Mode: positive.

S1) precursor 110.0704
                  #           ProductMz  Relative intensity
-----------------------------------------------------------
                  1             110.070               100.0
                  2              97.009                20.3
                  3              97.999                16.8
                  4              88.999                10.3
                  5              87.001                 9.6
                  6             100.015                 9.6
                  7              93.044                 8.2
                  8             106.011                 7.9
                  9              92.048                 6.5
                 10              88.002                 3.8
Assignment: Tentative composition C5H8N3+. This scan alone may not settle the call. Retention time: 592 s.

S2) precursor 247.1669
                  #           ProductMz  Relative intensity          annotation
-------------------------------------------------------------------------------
                  1             124.086               100.0          C6H10N3+
                  2              80.947                11.2
                  3              81.075                10.9
                  4             128.054                 9.4
                  5             165.124                 9.1
                  6             189.060                 7.8
                  7              83.059                 7.5           C4H7N2+
                  8             171.082                 7.5
                  9             189.119                 7.5
                 10             218.106                 6.6
                 11             125.090                 5.3
                 12             204.990                 4.1
Assignment: Ion formula C12H19N6+; adduct and structure open. This scan alone may not settle the call. Retention time: 595 s.

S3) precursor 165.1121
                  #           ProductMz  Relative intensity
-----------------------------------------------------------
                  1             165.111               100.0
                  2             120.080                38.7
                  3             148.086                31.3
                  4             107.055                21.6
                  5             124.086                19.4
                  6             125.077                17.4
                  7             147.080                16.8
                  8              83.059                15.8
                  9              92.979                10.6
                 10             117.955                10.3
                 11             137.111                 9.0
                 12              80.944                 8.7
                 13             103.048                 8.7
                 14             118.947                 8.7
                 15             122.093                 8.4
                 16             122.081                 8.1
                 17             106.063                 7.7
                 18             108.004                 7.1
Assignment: By mass alone: 122.081 C4H12NO3+, 120.080 C8H10N+. Retention time: 595 s.

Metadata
Organism listed for the study: Homo sapiens
MS platform: maXis
Preparation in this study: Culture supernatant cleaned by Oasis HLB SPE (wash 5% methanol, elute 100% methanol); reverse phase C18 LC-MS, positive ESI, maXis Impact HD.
Material: culture supernatant
Setting: aerobic
Medium: brain heart infusion broth
Extract: SPE, 100% methanol elution
Strain: Klebsiella oxytoca MIT 09-7231
Method: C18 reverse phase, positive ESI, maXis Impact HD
Data set: HMP cultures full set
Tags: bacteria, cultures, gut
